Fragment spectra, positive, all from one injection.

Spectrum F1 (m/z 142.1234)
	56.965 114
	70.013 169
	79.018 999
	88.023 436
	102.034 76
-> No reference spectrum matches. No confident formula. Elutes at 5.0 min.

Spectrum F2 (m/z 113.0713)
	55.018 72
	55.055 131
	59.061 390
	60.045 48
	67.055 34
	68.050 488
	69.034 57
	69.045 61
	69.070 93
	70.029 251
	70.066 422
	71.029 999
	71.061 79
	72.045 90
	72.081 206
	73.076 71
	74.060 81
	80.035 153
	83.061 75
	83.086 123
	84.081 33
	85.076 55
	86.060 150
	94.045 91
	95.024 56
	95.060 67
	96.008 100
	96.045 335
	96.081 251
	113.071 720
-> Best ion formula, uncertain: C5H9N2O+. (p = 0.75). Elutes at 5.0 min.
Peak assignments: 113.071 precursor | 96.045 C5H6NO+ (NH3 lost) | 95.060 C5H7N2+ (H2O lost) | 86.060 C4H8NO+ (HCN lost) | 85.076 C4H9N2+ (CO lost) | 83.061 C4H7N2+ (CH2O lost) | 74.060 C3H8NO+ (C2HN lost) | 72.045 C3H6NO+ (C2H3N lost) | 71.061 C3H7N2+ (C2H2O lost) | 70.066 C4H8N+ (HNCO lost) | 70.029 C3H4NO+ (C2H5N lost) | 69.045 C3H5N2+ (C2H4O lost) | 69.034 C4H5O+ (CH4N2 lost) | 68.050 C4H6N+ (CH3NO lost) | 60.045 C2H6NO+ (C3H3N lost) | 59.061 C2H7N2+ (C3H2O lost) | 55.055 C4H7+ (CH2N2O lost) | 55.018 C3H3O+ (C2H6N2 lost)

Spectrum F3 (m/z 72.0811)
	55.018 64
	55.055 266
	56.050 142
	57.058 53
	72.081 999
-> C4H10N+; most likely C4H9N as [M+H]+. No structure assigned. (p = 0.91). Elutes at 5.0 min.
Possible structures for C4H9N [M+H]+ (probability): Pyrrolidine, C1CCNC1, p=0.26 | 3-Buten-1-amine, C=CCCN, p=0.08 | cyclopropyl(methanidyl)azanium, [CH2-][NH2+]C1CC1, p=0.03 | not listed, p=0.63
Peak assignments: 72.081 precursor | 56.050 C3H6N+ (CH4 lost) | 55.055 C4H7+ (NH3 lost)

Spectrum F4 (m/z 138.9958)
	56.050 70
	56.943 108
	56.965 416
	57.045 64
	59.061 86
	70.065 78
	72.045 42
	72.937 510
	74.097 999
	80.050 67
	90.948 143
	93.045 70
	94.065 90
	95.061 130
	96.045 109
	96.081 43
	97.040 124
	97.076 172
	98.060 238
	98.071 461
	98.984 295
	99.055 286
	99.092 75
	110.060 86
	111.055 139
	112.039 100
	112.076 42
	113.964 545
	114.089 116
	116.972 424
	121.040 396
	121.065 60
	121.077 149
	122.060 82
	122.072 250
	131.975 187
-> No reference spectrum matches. No confident formula. Elutes at 5.0 min.

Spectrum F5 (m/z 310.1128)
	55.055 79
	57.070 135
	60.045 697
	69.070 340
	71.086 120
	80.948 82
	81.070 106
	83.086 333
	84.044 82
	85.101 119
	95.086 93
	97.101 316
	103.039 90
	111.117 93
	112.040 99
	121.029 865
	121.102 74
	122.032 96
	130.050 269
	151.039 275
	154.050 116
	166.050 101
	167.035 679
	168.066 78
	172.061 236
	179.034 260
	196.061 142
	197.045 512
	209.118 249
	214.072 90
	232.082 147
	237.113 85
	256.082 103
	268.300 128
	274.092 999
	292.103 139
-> [M+H]+ of C11H19NO9; a weak lead is N-acetylneuraminate, CC(=O)NC1C(O)CC(O)(C(=O)O)OC1C(O)C(O)CO or something close to it. Class: Organooxygen compounds. (p = 0.64). Elutes at 5.0 min.
Possible structures for C11H19NO9 [M+H]+ (probability): N-acetylneuraminate, CC(=O)NC1C(O)CC(O)(C(=O)O)OC1C(O)C(O)CO, p=0.39 | Aceneuramic acid, CC(=O)NC(C(O)CC(=O)C(=O)O)C(O)C(O)C(O)CO, p=0.21 | CC(=O)NC1C(O)CC(O)(C(=O)O)OC(CO)C(O)C1O, p=0.06 | CC(=O)NC(C(O)C(O)CO)C1OC(O)(C(=O)O)CC1O, p=0.05 | CC(=O)NC1C(O)CC(O)(C(=O)O)OC(C(O)CO)C1O, p=0.05 | not listed, p=0.24
Peak assignments: 292.103 C11H18NO8+ (H2O lost) | 274.092 C11H16NO7+ (2 H2O lost) | 256.082 C11H14NO6+ (3 H2O lost) | 232.082 C9H14NO6+ (C2H6O3 lost) | 214.072 C9H12NO5+ (C2H8O4 lost) | 197.045 C9H9O5+ | 196.061 C9H10NO4+ | 179.034 C9H7O4+ | 172.061 C7H10NO4+ | 168.066 C8H10NO3+ | 167.035 C8H7O4+ | 166.050 C8H8NO3+ | 154.050 C7H8NO3+ | 151.039 C8H7O3+ | 130.050 C5H8NO3+ | 121.102 C9H13+ | 121.029 C7H5O2+ | 112.040 C5H6NO2+ | 111.117 C8H15+ | 103.039 C4H7O3+ | 97.101 C7H13+ | 95.086 C7H11+ | 85.101 C6H13+ | 84.044 C4H6NO+ | 83.086 C6H11+ | 81.070 C6H9+ | 71.086 C5H11+ | 69.070 C5H9+ | 60.045 C2H6NO+ | 57.070 C4H9+ | 55.055 C4H7+

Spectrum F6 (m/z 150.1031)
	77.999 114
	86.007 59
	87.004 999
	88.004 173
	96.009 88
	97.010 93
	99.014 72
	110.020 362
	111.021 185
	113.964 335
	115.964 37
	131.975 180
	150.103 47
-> Best ion formula, uncertain: C8H12N3+. The call may need more than this one scan. Much of the strong signal is not assigned to this ion. Elutes at 5.1 min.

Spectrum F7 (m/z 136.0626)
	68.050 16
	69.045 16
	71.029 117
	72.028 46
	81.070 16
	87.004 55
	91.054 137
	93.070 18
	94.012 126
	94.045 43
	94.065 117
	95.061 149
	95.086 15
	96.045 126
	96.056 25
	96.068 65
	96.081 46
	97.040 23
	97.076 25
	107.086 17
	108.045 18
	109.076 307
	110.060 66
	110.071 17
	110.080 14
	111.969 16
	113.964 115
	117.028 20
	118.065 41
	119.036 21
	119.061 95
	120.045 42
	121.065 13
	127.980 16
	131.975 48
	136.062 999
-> Best ion formula, uncertain: C5H6N5+. Elutes at 5.1 min.

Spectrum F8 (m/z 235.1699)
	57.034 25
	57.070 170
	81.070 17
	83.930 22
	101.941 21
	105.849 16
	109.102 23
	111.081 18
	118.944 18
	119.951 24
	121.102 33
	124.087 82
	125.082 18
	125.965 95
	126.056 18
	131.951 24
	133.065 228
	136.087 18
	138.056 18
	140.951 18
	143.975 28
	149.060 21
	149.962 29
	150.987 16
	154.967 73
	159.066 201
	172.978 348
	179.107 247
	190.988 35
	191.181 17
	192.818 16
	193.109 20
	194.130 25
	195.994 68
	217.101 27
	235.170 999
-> C15H23O2+; most likely C15H22O2 as [M+H]+. No structure assigned. Elutes at 5.2 min.

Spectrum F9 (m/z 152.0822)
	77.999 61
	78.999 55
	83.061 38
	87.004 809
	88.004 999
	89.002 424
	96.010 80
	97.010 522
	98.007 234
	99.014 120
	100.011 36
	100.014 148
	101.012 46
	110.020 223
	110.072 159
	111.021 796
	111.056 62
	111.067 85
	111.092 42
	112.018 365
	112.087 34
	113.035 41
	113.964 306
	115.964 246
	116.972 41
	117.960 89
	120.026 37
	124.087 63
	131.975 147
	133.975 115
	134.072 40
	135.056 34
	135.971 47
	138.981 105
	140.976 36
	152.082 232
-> Best ion formula, uncertain: C7H10N3O+. The call may need more than this one scan. Much of the strong signal is not assigned to this ion. Elutes at 5.2 min.

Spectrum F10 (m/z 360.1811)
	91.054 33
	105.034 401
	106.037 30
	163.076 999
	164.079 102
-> [M+NH4]+ of C20H22O5; best candidate, uncertain: Di(propylene glycol) dibenzoate, CC(COCC(C)OC(=O)c1ccccc1)OC(=O)c1ccccc1. Class: Benzene and substituted derivatives. (p = 0.63). Elutes at 5.3 min.
Possible structures for C20H22O5 [M+NH4]+ (probability): Di(propylene glycol) dibenzoate, CC(COCC(C)OC(=O)c1ccccc1)OC(=O)c1ccccc1, p=0.63 | 2-(2-benzoyloxypropoxy)propyl benzoate, CC(COC(=O)c1ccccc1)OCC(C)OC(=O)c1ccccc1, p=0.14 | 2-(1-benzoyloxypropan-2-yloxy)propyl benzoate, CC(COC(=O)c1ccccc1)OC(C)COC(=O)c1ccccc1, p=0.06 | 3-(3-benzoyloxypropoxy)propyl benzoate, O=C(OCCCOCCCOC(=O)c1ccccc1)c1ccccc1, p=0.04 | not listed, p=0.13
Peak assignments: 163.076 C10H11O2+ | 105.034 C7H5O+

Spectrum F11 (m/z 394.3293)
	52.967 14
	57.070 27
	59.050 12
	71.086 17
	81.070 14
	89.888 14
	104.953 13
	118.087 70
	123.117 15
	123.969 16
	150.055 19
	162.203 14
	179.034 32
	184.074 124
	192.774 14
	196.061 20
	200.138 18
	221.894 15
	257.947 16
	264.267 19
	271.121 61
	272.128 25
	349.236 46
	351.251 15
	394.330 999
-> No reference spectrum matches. No confident formula. Fragments with one fitting formula: 123.117 C9H15+, 118.087 C5H12NO2+, 81.070 C6H9+, 71.086 C5H11+, 59.050 C3H7O+, 57.070 C4H9+. Elutes at 5.3 min.

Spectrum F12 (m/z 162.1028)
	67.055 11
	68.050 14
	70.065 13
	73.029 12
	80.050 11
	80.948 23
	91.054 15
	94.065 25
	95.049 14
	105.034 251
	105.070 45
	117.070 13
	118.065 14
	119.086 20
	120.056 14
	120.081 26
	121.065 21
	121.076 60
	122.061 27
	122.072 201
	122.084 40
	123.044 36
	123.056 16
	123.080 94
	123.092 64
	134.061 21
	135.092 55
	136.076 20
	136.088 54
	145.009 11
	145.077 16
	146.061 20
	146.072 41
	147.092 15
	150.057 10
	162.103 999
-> The ion is C9H12N3+. This scan alone may not settle the call. (p = 0.98). Elutes at 5.3 min.
Peak assignments: 162.103 precursor | 146.072 C8H8N3+ (CH4 lost) | 145.077 C9H9N2+ (NH3 lost) | 136.088 C7H10N3+ (C2H2 lost) | 135.092 C8H11N2+ (HCN lost) | 123.092 C7H11N2+ (C2HN lost) | 123.080 C6H9N3+• | 122.084 C7H10N2+• | 122.072 C6H8N3+ (C3H4 lost) | 121.076 C7H9N2+ (C2H3N lost) | 120.081 C8H10N+ (CH2N2 lost) | 120.056 C6H6N3+ (C3H6 lost) | 118.065 C8H8N+ (CH4N2 lost) | 105.070 C8H9+ (CH3N3 lost) | 94.065 C6H8N+ (C3H4N2 lost) | 91.054 C7H7+ (C2H5N3 lost) | 80.050 C5H6N+ (C4H6N2 lost) | 70.065 C4H8N+ (C5H4N2 lost) | 68.050 C4H6N+ (C5H6N2 lost) | 67.055 C5H7+ (C4H5N3 lost)

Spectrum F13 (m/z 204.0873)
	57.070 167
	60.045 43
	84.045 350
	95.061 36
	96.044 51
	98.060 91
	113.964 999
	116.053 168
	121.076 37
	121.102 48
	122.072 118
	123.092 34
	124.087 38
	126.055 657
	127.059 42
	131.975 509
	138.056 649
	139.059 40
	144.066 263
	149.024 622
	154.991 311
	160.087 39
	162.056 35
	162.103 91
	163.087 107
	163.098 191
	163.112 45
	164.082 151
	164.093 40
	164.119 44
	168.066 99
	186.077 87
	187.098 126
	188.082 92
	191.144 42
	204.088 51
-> The ion is C8H14NO5+. This scan alone may not settle the call. Elutes at 5.3 min.

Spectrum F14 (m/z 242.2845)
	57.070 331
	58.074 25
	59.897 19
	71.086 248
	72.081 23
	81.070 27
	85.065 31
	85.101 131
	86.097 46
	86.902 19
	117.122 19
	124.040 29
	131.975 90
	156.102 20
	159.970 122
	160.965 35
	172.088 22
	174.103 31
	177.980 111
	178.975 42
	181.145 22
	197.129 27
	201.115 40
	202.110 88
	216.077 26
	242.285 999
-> The ion is C16H36N+. Class: Organonitrogen compounds. This scan alone may not settle the call. (p = 0.98). Elutes at 5.3 min.
Peak assignments: 242.285 precursor | 86.097 C5H12N+ | 85.101 C6H13+ | 72.081 C4H10N+ | 71.086 C5H11+ | 57.070 C4H9+

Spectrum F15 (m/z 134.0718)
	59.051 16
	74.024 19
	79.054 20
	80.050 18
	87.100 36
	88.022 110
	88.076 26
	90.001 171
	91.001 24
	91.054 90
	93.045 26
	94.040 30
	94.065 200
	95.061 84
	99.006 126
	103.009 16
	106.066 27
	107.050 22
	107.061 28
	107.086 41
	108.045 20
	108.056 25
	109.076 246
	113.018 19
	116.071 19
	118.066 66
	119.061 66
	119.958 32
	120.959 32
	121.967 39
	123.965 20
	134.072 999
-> Best ion formula, uncertain: C7H8N3+. Elutes at 5.3 min.

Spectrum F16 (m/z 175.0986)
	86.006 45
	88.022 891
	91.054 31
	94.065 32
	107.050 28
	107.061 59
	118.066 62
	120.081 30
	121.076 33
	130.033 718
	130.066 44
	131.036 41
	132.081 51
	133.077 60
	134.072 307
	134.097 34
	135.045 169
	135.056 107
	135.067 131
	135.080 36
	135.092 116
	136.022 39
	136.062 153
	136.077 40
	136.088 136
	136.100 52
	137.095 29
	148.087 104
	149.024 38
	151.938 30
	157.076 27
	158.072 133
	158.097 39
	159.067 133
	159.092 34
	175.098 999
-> Best ion formula, uncertain: C9H11N4+. The call may need more than this one scan. Elutes at 5.4 min.

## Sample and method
Acquired on: Q-Exactive
Run type: blank
Data set: assorted dataset
